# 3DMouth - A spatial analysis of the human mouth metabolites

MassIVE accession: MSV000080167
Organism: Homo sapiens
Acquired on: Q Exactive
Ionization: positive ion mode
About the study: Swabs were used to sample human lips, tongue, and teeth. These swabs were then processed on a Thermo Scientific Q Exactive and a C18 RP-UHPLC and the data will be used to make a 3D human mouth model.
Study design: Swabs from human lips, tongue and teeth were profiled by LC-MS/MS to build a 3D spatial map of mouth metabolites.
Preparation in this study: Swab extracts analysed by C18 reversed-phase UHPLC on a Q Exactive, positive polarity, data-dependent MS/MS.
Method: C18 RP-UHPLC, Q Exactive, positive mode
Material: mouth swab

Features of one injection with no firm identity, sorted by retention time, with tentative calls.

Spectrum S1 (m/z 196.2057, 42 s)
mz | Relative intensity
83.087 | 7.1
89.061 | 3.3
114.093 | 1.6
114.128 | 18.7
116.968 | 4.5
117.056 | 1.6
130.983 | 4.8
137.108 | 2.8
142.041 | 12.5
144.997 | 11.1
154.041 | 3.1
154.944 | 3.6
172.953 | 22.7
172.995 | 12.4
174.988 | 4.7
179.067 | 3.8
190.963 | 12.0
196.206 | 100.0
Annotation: Ion formula probably C13H26N+.

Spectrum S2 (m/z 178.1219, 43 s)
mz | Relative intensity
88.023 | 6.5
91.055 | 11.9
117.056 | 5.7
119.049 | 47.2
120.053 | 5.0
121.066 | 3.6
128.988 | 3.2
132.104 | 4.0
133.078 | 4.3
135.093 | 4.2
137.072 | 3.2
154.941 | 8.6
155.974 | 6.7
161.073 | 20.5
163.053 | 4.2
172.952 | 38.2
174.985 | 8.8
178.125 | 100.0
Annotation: Ion formula probably C11H16NO+. This scan alone may not settle the call.

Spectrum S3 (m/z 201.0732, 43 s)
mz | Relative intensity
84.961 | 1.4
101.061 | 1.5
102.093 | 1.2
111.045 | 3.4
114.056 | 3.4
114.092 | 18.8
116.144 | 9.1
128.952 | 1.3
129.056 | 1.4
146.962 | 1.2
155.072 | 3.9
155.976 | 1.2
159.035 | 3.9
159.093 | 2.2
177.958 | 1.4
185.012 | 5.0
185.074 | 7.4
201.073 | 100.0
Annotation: Ion formula probably C7H14NaO5+. The call may need more than this one scan.

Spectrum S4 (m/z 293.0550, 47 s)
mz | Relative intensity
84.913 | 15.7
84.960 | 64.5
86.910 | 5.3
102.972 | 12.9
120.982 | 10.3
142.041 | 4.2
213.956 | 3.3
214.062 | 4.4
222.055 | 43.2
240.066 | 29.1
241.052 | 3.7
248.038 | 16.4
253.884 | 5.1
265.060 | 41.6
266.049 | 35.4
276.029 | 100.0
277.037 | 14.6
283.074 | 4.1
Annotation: Probably not a sample metabolite as such: iron adduct ion, FeC10H18N2O3Na+.

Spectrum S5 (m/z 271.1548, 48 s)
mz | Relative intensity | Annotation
106.066 | 5.0 | C7H8N+ (C8H11N3O lost)
108.070 | 5.4 | 
123.092 | 100.0 | C7H11N2+ (C8H8N2O lost)
124.095 | 8.5 | 
149.071 | 5.8 | C8H9N2O+ (C7H10N2 lost)
156.175 | 12.2 | 
182.036 | 4.0 | 
191.039 | 5.8 | 
219.018 | 3.1 | 
Annotation: Ion formula probably C15H19N4O+.
Ranked candidates for C15H18N4O [M+H]+: 1,3-bis(5-amino-2-methylphenyl)urea, Cc1ccc(N)cc1NC(=O)Nc1cc(N)ccc1C 16%; 1,3-bis(3-amino-4-methylphenyl)urea, Cc1ccc(NC(=O)Nc2ccc(C)c(N)c2)cc1N 6%; other 78%

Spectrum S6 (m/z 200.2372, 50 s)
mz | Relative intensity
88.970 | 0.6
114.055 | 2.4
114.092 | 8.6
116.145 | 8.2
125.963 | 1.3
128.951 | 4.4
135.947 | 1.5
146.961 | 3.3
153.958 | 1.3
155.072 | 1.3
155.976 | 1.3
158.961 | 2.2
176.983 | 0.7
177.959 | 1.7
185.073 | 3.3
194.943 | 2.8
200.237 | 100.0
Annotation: Ion formula probably C13H30N+.

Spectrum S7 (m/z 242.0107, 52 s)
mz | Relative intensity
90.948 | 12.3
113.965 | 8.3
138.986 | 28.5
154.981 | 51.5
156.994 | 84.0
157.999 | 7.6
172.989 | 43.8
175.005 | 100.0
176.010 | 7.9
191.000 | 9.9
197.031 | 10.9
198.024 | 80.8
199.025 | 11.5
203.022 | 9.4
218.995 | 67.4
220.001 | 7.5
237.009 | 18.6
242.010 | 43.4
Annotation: Probably not a sample metabolite as such: iron adduct ion, FeC8H12NO4+.

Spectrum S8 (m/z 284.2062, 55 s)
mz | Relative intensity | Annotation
89.060 | 70.0 | C4H9O2+ (C8H21NO4 lost)
103.040 | 5.1 | C4H7O3+ (C8H23NO3 lost)
103.076 | 3.3 | 
108.944 | 3.5 | 
115.157 | 3.6 | 
133.086 | 69.8 | 
135.118 | 3.7 | 
152.057 | 46.3 | C4H10NO5+ (C8H20O lost)
177.113 | 5.9 | 
196.136 | 15.6 | C11H18NO2+ (CH12O4 lost)
198.033 | 3.8 | 
239.149 | 100.0 | C10H23O6+ (C2H7N lost)
240.109 | 3.5 | 
240.154 | 6.8 | 
251.774 | 4.6 | 
Annotation: Ion formula probably C12H30NO6+.

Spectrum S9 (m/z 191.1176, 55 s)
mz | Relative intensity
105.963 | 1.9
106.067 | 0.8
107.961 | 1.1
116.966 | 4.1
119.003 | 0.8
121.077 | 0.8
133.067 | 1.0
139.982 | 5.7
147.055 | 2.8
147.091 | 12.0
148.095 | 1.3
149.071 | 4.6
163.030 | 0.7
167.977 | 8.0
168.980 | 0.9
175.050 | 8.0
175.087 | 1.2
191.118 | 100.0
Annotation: Ion formula probably C11H15N2O+. This scan alone may not settle the call.

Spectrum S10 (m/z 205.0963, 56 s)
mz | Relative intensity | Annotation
85.030 | 3.2 | 
118.065 | 9.7 | C8H8N+ (*c1c[nH]c2ccccc12)
132.081 | 4.6 | C9H10N+ (*Cc1c[nH]c2ccccc12)
144.081 | 13.7 | C10H10N+ (CH3NO2 lost)
146.060 | 76.7 | C9H8NO+ (C2H5NO lost)
147.064 | 9.3 | 
159.092 | 9.1 | C10H11N2+ tryptophan immonium
170.062 | 3.8 | 
188.070 | 100.0 | C11H10NO2+ (NH3 lost)
189.075 | 14.8 | 
199.990 | 4.7 | 
Annotation: [M+H]+ of C11H12N2O2, probably Tryptophan, NC(Cc1c[nH]c2ccccc12)C(=O)O.
Ranked candidates for C11H12N2O2 [M+H]+: Tryptophan, NC(Cc1c[nH]c2ccccc12)C(=O)O 84%; other 16%

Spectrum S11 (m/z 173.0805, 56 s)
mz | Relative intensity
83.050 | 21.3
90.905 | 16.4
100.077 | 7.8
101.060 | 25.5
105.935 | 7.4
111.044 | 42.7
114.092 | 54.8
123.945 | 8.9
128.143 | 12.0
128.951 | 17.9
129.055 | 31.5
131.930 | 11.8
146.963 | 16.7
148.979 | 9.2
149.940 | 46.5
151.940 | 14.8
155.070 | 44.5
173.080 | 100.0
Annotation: Ion formula probably C8H13O4+. May be an in-source fragment.

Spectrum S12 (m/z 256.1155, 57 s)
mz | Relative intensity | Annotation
84.961 | 1.9 | 
85.102 | 1.6 | 
89.060 | 51.7 | C4H9O2+ (C6H10NNaO3 lost)
90.064 | 1.6 | 
104.108 | 5.6 | C5H14NO+ (C5H5NaO4 lost)
107.072 | 1.7 | 
123.118 | 2.4 | C9H15+ (CH4NNaO5 lost)
133.088 | 42.7 | 
134.091 | 1.6 | 
140.068 | 13.7 | C5H11NNaO2+ (C5H8O3 lost)
151.087 | 8.3 | 
151.098 | 1.8 | 
177.114 | 4.7 | C8H17O4+ (C2H2NNaO lost)
200.920 | 1.7 | 
239.149 | 38.7 | 
240.156 | 5.7 | 
256.115 | 100.0 | C10H19NNaO5+ (precursor)
Annotation: Likely formula C10H19NO5 ([M+Na]+, ion C10H19NNaO5+). This scan alone may not settle the call.

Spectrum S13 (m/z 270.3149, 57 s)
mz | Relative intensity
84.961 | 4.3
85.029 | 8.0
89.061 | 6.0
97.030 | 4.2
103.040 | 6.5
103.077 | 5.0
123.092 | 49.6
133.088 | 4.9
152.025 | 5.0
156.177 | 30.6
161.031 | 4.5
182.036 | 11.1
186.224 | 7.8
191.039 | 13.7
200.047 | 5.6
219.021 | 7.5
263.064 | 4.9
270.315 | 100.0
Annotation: Ion formula probably C18H40N+.

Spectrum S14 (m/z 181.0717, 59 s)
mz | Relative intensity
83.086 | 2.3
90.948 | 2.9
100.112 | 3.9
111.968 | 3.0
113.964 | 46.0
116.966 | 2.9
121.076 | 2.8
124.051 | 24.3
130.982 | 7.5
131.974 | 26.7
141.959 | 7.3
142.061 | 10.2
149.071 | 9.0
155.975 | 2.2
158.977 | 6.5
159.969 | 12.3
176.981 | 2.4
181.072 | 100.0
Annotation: The ion is C7H9N4O2+.

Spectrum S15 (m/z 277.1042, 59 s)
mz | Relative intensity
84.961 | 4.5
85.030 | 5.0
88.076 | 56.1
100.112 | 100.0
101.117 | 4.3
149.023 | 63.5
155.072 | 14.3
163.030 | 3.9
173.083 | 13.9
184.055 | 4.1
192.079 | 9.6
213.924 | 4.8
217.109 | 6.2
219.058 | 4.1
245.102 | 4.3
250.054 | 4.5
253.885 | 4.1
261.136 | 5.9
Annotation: Ion formula probably C10H22KO6+. Another ion of the same compound would help confirm this.

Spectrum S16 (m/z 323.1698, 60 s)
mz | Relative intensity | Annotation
85.029 | 41.6 | C4H5O2+
88.076 | 36.4 | 
97.029 | 13.8 | C5H5O2+
111.044 | 27.1 | C6H7O2+
112.052 | 10.9 | 
127.040 | 12.9 | C6H7O3+ (C8H20O5 lost)
129.056 | 9.1 | C6H9O3+ (C8H18O5 lost)
145.051 | 11.2 | C6H9O4+ (C8H18O4 lost)
155.070 | 54.4 | 
173.081 | 58.3 | C8H13O4+ (C6H14O4 lost)
174.086 | 8.2 | 
192.079 | 9.4 | 
199.099 | 8.3 | 
207.056 | 8.1 | 
217.107 | 100.0 | C10H17O5+ (C4H10O3 lost)
277.095 | 42.5 | 
278.103 | 4.5 | 
279.145 | 26.9 | C12H23O7+ (C2H4O lost)
Annotation: Ion formula probably C14H27O8+.

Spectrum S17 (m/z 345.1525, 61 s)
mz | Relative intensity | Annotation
114.129 | 3.4 | 
140.070 | 5.7 | 
155.072 | 17.1 | 
173.083 | 13.3 | C8H13O4+ (C6H13NaO4 lost)
217.111 | 4.0 | 
345.151 | 100.0 | C14H26NaO8+ (precursor)
Annotation: Ion formula probably C14H26NaO8+. Another ion of the same compound would help confirm this.

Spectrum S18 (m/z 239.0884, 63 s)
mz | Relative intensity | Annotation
84.961 | 4.8 | 
89.060 | 89.9 | C4H9O2+ (C6H7NaO3 lost)
90.064 | 4.4 | 
103.039 | 7.2 | C4H7O3+ (C6H9NaO2 lost)
103.077 | 5.8 | C5H11O2+ (C5H5NaO3 lost)
107.072 | 5.5 | C4H11O3+ (C6H5NaO2 lost)
117.056 | 5.5 | C5H9O3+ (C5H7NaO2 lost)
133.086 | 42.6 | 
149.073 | 4.6 | 
151.098 | 4.2 | C6H15O4+ (C4HNaO lost)
177.068 | 6.3 | 
177.115 | 5.4 | 
194.944 | 7.8 | 
195.122 | 35.5 | 
205.110 | 12.2 | 
217.960 | 6.9 | 
223.117 | 8.9 | 
239.089 | 100.0 | C10H16NaO5+ (precursor)
Annotation: Tentatively Lactone G (AA-DEG), O=C1CCCCC(=O)OCCOCCO1 (C10H16O5, [M+Na]+). Another ion of the same compound would help confirm this.

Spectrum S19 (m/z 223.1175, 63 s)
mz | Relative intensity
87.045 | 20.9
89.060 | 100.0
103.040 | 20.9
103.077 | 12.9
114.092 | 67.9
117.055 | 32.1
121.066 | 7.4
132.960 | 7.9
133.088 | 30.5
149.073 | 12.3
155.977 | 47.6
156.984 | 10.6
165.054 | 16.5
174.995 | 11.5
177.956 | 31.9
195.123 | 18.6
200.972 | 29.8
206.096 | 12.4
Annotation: [M+H]+ of C9H18O6; a weak lead is 2-[2-[2-(2-hydroxyethoxy)ethoxy]ethoxy]ethyl formate, O=COCCOCCOCCOCCO or something close to it. Much of the strong signal is not assigned to this ion.

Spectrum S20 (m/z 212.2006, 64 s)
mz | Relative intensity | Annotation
80.050 | 6.5 | C5H6N+ (C8H20O lost)
81.070 | 6.4 | C6H9+ (C7H17NO lost)
83.087 | 1.9 | C6H11+ (C7H15NO lost)
84.961 | 1.4 | 
88.077 | 13.6 | C4H10NO+ (C9H16 lost)
97.066 | 1.8 | C6H9O+ (C7H17N lost)
112.113 | 1.6 | C7H14N+ (C6H12O lost)
114.092 | 1.2 | C6H12NO+ (C7H14 lost)
114.128 | 9.6 | C7H16N+ (C6H10O lost)
119.019 | 1.1 | 
130.123 | 8.0 | C7H16NO+ (C6H10 lost)
149.943 | 1.6 | 
167.119 | 1.4 | 
172.954 | 1.6 | 
188.926 | 1.5 | 
193.931 | 1.4 | 
203.940 | 1.2 | 
212.201 | 100.0 | C13H26NO+ (precursor)
Annotation: Likely formula C13H25NO ([M+H]+, ion C13H26NO+).

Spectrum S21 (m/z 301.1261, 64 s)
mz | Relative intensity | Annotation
80.051 | 1.9 | C5H6N+
89.061 | 3.1 | 
136.063 | 7.4 | 
155.072 | 2.6 | 
165.062 | 2.1 | 
178.076 | 3.0 | 
184.993 | 1.9 | 
214.062 | 23.5 | 
241.987 | 2.1 | 
274.031 | 2.6 | 
301.126 | 100.0 | C13H18N4NaO3+ (precursor)
Annotation: Likely formula C13H18N4O3 ([M+Na]+, ion C13H18N4NaO3+). Another ion of the same compound would help confirm this.

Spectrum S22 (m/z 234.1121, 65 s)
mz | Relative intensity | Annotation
88.076 | 47.1 | C4H10NO+ (C9H6O2 lost)
100.076 | 86.2 | C5H10NO+ (C8H6O2 lost)
101.060 | 11.3 | C5H9O2+ (C8H7NO lost)
111.044 | 32.7 | C6H7O2+ (C7H9NO lost)
126.093 | 11.1 | C7H12NO+ (C6H4O2 lost)
128.071 | 47.2 | C6H10NO2+ (C7H6O lost)
129.055 | 12.3 | C6H9O3+ (C7H7N lost)
135.044 | 9.6 | C8H7O2+ (C5H9NO lost)
145.076 | 14.4 | 
149.073 | 20.4 | 
153.080 | 9.7 | 
155.070 | 43.8 | 
163.030 | 8.6 | 
173.081 | 44.6 | 
206.117 | 63.1 | C12H16NO2+ (CO lost)
207.124 | 14.5 | 
217.107 | 38.4 | 
234.116 | 100.0 | 
Annotation: Ion formula probably C13H16NO3+.

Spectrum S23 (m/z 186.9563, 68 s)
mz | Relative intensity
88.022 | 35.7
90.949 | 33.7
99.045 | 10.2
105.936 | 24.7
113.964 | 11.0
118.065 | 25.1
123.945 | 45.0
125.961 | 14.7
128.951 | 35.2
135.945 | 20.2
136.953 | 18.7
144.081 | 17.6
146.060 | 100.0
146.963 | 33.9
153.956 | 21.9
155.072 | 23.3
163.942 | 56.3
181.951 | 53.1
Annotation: Likely inorganic or metal-containing ion.

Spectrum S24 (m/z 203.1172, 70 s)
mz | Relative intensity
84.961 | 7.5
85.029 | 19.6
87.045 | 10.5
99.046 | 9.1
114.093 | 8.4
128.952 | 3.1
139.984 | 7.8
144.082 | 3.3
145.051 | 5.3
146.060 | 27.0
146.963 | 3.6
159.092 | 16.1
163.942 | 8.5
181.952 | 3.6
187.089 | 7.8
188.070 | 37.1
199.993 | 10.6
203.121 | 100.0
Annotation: Ion formula probably C12H15N2O+. This scan alone may not settle the call.

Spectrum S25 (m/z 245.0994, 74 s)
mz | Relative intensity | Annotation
114.092 | 65.1 | C6H12NO+ (C4H2N3NaO lost)
115.095 | 4.8 | 
158.117 | 16.0 | 
245.099 | 100.0 | C10H14N4NaO2+ (precursor)
Annotation: Ion formula probably C10H14N4NaO2+. This scan alone may not settle the call.
